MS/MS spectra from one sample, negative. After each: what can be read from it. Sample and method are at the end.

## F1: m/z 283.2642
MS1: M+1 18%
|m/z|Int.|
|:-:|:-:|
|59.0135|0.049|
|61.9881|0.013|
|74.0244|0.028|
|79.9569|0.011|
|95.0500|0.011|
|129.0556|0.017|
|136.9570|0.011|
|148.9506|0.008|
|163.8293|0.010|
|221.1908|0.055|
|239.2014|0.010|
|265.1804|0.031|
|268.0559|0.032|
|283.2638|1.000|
Composition C18H35O2-; not identified further. Observed at 98 s. Energy setting: 35.

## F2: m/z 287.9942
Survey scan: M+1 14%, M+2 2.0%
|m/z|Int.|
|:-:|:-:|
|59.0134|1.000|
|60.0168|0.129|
Candidate ion formulas, none certain: C8H8N3O5P2-, score 0.19. Small ions: 59.0134 C2H3O2-. Observed at 98 s. Energy setting: 35.

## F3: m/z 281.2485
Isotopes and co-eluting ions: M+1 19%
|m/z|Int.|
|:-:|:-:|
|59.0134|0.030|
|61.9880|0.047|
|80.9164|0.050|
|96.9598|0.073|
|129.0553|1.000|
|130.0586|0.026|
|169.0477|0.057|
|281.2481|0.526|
Ion formula probably C18H33O2-. Possibly formed in the source. Much of the strong signal is not assigned to this ion. Observed at 98 s. Energy setting: 35.

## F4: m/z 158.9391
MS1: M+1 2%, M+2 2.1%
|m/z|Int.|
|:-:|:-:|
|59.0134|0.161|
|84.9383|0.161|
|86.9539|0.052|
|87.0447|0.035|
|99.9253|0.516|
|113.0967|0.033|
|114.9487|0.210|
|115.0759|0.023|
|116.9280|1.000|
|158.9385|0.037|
Likely inorganic or metal-containing ion. Observed at 99 s. Energy setting: 35.

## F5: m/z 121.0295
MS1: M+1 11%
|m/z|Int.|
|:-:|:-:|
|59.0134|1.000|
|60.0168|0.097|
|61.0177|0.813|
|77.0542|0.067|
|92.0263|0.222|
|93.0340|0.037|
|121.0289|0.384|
Ion C7H5O2-, likely [M-H]- of C7H6O2; structure open. Observed at 99 s. Energy setting: 35.

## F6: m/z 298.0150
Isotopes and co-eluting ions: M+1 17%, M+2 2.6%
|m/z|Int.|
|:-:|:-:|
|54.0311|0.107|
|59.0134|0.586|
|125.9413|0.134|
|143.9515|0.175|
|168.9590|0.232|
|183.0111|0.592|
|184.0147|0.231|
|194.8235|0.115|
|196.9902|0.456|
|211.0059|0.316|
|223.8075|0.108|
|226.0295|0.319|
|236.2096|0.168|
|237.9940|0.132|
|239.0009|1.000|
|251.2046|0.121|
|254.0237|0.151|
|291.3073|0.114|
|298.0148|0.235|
Losses from the precursor: CO2 to 254.0237. Small ions: 59.0134 C2H3O2-. Observed at 100 s. Energy setting: 35.

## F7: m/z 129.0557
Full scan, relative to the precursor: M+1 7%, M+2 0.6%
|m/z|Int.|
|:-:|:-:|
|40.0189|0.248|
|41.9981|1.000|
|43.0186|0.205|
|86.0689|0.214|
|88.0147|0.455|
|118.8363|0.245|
Ion formula probably C6H9O3-. Much of the strong signal is not assigned to this ion. Observed at 100 s. Energy setting: 35.

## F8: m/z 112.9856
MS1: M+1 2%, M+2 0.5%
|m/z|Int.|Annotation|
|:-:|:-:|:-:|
|40.0189|0.039||
|68.9953|1.000|CF3-|
Tentatively Trifluoroacetic acid, O=C(O)C(F)(F)F or a related isomer (C2HF3O2, [M-H]-). Class: Carboxylic acids and derivatives. Observed at 100 s. Energy setting: 35.
Structure candidates for C2HF3O2 [M-H]-, most likely first: Trifluoroacetic acid, O=C(O)C(F)(F)F (49%); other (51%)

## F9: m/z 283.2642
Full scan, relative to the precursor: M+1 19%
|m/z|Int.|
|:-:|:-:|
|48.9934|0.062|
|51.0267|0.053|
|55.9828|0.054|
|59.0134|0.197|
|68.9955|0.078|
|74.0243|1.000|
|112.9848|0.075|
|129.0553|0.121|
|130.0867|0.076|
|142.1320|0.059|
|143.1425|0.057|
Ion formula probably C18H35O2-. Much of the strong signal is not assigned to this ion. Observed at 101 s. Energy setting: 35.

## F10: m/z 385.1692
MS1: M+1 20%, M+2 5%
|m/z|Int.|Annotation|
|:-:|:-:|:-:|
|96.9596|1.000|HO4S-|
|385.1684|0.172|C19H29O6S- precursor|
Ion C19H29O6S-, likely [M-H]- of C19H30O6S; structure open. This scan alone may not settle the call. Observed at 101 s. Energy setting: 35.
Structure candidates for C19H30O6S [M-H]-, most likely first: CC12CCC(OS(=O)(=O)O)CC1=CCC1C2CCC2(C)C(O)C(O)CC12 (9%); CC12CCC3C(CCC4C(O)C(OS(=O)(=O)O)CCC43C)C1CCC2=O (7%); 11-beta-Hydroxyandrosterone-3-sulfate, CC12CC(O)C3C(CCC4CC(OS(=O)(=O)O)CCC43C)C1CCC2=O (7%); CC12CCC(O)CC1=CC(O)C1C2CCC2(C)C(OS(=O)(=O)O)CCC12 (3%); other (74%)

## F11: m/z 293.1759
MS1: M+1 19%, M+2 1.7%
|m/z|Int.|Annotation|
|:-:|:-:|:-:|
|59.0135|0.033||
|61.9880|0.043||
|71.0135|0.178|C3H3O2-|
|92.0503|0.023||
|96.9598|0.167||
|129.0554|0.039||
|134.0608|0.191||
|136.0890|0.227|C9H12O-•|
|164.0839|0.021||
|177.0918|0.075|C11H13O2-|
|192.1152|0.177|C12H16O2-•|
|193.1595|0.300|C13H21O-|
|198.0227|0.109||
|205.1230|0.072|C13H17O2-|
|218.0939|0.023||
|220.1466|0.504|C14H20O2-•|
|221.1544|1.000|C14H21O2-|
|236.1051|0.484|C13H16O4-•|
|249.1857|0.064|C16H25O2-|
|293.1762|0.070|C17H25O4- precursor|
[M-H]- of C17H26O4; probably CC(C)(C)C1=CC(O)(CCC(=O)O)C=C(C(C)(C)C)C1=O or a near isomer. Observed at 102 s. Energy setting: 35.
Structure candidates for C17H26O4 [M-H]-, most likely first: CC(C)(C)C1=CC(O)(CCC(=O)O)C=C(C(C)(C)C)C1=O (48%); other (52%)

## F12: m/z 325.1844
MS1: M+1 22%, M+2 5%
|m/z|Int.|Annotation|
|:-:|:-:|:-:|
|59.0134|0.054|C2H3O2-|
|79.9569|0.035||
|103.0395|0.030||
|119.0496|0.029||
|129.0551|0.027||
|170.0035|0.034||
|183.0113|1.000|C8H7O3S-|
|184.0191|0.189|C8H8O3S-•|
|197.0269|0.113|C9H9O3S-|
|198.0348|0.045||
|325.1831|0.944|C18H29O3S- precursor|
Tentatively 4-dodecan-6-ylbenzenesulfonic acid, CCCCCCC(CCCCC)c1ccc(S(=O)(=O)O)cc1 or a related isomer (C18H30O3S, [M-H]-). Observed at 102 s. Energy setting: 35.
Structure candidates for C18H30O3S [M-H]-, most likely first: 4-dodecan-3-ylbenzenesulfonic acid, CCCCCCCCCC(CC)c1ccc(S(=O)(=O)O)cc1 (30%); 4-dodecan-2-ylbenzenesulfonic acid, CCCCCCCCCCC(C)c1ccc(S(=O)(=O)O)cc1 (9%); 4-dodecan-6-ylbenzenesulfonic acid, CCCCCCC(CCCCC)c1ccc(S(=O)(=O)O)cc1 (3%); 4-(4,6,8-trimethylnonan-3-yl)benzenesulfonic acid, CCC(c1ccc(S(=O)(=O)O)cc1)C(C)CC(C)CC(C)C (3%); other (55%)

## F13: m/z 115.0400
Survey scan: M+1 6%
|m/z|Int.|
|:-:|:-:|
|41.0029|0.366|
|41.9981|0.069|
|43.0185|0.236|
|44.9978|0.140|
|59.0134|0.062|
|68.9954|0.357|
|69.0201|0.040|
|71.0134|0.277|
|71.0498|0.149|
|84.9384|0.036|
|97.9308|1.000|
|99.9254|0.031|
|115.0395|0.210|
Composition C5H7O3-; not identified further. Observed at 102 s. Energy setting: 35.

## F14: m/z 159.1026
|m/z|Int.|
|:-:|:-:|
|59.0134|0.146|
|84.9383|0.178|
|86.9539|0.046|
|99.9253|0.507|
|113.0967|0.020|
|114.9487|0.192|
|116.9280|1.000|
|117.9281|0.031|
Composition C8H15O3-; not identified further. Much of the strong signal is not assigned to this ion. The spectrum may be mixed. Observed at 103 s. Energy setting: 35.

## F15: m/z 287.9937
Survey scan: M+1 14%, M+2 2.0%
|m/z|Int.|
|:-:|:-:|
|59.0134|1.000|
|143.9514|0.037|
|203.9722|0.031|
Candidate ion formulas, none certain: C8H6N3O7S-, score 0.16. Small ions: 59.0134 C2H3O2-. Observed at 103 s. Energy setting: 35.

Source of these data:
Organism or sample type: Homo sapiens
MS platform: Thermo Orbitrap Fusion Lumos Tribrid
Sample: method: HILIC negative; clinical group: leukemia, long-term responder to CD19 CAR T therapy; treatment: CD19 CAR T cell therapy; material: bone marrow serum; time: day 28 after CAR T infusion; outcome: Long-term responders
Data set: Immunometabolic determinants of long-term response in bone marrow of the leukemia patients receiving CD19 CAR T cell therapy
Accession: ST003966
